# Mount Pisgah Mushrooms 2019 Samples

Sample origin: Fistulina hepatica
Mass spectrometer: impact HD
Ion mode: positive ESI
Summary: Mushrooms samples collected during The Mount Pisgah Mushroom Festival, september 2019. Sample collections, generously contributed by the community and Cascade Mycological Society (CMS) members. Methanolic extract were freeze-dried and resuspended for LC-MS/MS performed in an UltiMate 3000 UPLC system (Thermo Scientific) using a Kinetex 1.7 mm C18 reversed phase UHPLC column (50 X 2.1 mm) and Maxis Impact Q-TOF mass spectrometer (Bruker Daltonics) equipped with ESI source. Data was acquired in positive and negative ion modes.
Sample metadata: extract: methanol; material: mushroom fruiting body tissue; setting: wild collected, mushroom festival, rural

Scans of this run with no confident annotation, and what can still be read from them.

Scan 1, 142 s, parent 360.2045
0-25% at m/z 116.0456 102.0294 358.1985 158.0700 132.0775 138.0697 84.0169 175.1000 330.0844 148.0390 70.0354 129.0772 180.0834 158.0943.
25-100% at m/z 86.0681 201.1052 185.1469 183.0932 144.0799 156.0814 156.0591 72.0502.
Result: By mass alone: 156.0814 C11H10N+, 144.0799 C10H10N+.

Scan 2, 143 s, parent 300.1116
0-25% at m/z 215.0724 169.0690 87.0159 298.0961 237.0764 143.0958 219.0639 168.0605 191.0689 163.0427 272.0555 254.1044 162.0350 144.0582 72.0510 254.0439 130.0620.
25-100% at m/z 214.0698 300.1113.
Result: Candidate ion formulas, none certain: C10H22NO7S+ (52% of fragment height).

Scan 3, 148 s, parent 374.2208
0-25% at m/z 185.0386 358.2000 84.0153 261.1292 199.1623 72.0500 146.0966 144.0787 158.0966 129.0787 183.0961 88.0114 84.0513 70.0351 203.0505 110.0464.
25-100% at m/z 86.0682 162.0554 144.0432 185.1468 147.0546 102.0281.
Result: By mass alone: 158.0966 C11H12N+, 146.0966 C10H12N+.

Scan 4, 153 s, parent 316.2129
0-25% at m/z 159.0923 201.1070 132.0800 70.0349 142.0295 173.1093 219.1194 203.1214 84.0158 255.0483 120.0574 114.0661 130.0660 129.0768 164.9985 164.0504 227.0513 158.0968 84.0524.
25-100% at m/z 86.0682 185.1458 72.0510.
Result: Best ion formula, uncertain: C16H30NO5+. A better scan would help confirm this. Some main peaks are unassigned, so the spectrum may be mixed.

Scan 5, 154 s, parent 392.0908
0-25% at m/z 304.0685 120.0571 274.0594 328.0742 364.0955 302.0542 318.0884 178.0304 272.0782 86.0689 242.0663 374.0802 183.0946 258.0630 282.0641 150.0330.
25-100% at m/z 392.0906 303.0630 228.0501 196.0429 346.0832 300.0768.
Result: Losses from the precursor: CO to 364.0955, CH2O2 to 346.0832, CH2O2 + H2O to 328.0742, C2H2O3 to 318.0884.

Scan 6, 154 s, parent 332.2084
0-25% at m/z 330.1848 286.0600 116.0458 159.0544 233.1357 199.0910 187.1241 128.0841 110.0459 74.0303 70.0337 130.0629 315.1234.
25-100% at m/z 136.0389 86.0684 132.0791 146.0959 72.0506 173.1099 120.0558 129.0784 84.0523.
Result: By mass alone: 146.0959 C10H12N+.

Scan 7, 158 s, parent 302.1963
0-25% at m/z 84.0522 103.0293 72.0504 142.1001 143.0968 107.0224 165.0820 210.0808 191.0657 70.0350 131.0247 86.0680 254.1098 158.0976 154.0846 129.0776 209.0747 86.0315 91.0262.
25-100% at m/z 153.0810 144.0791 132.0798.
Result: Unknown.

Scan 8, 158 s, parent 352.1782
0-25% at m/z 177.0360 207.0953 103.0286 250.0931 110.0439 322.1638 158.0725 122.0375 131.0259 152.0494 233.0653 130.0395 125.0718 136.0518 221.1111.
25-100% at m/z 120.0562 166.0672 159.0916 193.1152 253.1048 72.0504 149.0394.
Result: By mass alone: 159.0916 C10H11N2+, 130.0395 C7H4N3+, 125.0718 C6H9N2O+.

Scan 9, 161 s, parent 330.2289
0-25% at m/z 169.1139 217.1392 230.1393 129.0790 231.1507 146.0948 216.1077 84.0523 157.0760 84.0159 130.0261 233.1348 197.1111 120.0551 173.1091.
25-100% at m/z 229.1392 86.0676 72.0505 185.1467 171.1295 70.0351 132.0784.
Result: Best ion formula, uncertain: C17H32NO5+. A better scan would help confirm this. Some main peaks are unassigned, so the spectrum may be mixed.

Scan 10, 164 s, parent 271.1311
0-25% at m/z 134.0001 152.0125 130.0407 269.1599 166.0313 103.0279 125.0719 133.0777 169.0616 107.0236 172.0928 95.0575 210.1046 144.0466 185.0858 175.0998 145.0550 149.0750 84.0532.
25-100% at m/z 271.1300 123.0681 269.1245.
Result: Losses from the precursor: C6H10O4 to 125.0719.

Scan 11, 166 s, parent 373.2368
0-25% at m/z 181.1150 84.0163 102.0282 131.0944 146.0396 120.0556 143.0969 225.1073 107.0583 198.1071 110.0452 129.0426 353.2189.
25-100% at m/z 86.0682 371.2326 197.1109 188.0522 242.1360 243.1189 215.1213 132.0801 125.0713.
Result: By mass alone: 132.0801 C9H10N+, 125.0713 C6H9N2O+, 120.0556 C6H6N3+.

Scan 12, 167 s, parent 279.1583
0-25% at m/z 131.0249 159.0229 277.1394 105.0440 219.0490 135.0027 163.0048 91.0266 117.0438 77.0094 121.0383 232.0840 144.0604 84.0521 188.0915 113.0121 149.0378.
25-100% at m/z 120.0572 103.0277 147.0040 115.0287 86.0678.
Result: By mass alone: 105.0440 C6H5N2+.

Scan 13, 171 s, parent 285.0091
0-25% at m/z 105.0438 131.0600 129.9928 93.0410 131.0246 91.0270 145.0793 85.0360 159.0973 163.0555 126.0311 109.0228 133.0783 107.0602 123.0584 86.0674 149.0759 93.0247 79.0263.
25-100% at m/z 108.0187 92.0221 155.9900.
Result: No confident match or formula.

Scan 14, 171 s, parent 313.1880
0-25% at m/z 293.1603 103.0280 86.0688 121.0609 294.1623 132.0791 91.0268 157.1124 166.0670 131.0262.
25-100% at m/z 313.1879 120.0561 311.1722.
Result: Candidate ion formulas, none certain: C14H25N4O4+ (63% of fragment height).

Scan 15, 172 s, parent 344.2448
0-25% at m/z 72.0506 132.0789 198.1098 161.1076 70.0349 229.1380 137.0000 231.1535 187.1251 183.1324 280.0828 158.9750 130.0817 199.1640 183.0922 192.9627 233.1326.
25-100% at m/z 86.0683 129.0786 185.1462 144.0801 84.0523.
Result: By mass alone: 161.1076 C10H13N2+, 144.0801 C10H10N+.

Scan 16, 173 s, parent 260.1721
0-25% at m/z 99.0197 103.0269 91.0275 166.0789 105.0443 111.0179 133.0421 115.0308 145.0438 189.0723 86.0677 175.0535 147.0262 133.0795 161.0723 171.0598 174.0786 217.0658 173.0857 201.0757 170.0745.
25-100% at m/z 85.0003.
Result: Unassigned.

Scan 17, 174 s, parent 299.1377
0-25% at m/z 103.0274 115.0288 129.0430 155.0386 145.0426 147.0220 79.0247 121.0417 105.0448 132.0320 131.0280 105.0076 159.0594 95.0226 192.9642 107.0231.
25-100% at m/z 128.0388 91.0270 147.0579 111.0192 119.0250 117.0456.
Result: By mass alone: 105.0448 C6H5N2+.

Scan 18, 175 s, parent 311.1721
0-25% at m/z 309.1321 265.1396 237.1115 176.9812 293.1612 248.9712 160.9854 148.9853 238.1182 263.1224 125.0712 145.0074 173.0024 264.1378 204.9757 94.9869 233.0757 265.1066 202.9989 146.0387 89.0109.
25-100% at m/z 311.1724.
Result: Losses from the precursor: H2O to 293.1612. By mass alone: 125.0712 C6H9N2O+.

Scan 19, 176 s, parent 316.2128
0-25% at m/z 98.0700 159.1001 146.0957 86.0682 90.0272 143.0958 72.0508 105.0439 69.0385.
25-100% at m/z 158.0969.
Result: Candidate ion formulas, none certain: C16H30NO5+ (34% of fragment height).

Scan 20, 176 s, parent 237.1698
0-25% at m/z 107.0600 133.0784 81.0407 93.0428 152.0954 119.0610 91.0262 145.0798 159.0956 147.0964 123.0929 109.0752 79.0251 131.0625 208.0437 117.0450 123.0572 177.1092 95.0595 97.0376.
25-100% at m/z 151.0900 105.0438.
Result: By mass alone: 109.0752 C6H9N2+, 107.0600 C6H7N2+.

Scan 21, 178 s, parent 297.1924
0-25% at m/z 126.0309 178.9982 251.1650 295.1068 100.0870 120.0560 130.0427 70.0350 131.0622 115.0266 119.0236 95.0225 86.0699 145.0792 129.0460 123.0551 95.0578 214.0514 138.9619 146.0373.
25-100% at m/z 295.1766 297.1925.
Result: Candidate ion formulas, none certain: C14H25N4O3+ (47% of fragment height).

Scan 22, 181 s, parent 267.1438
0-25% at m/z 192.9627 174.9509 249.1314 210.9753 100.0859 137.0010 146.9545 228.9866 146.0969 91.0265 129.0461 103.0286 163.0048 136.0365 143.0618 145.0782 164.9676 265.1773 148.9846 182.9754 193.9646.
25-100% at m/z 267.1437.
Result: Losses from the precursor: H2O to 249.1314.
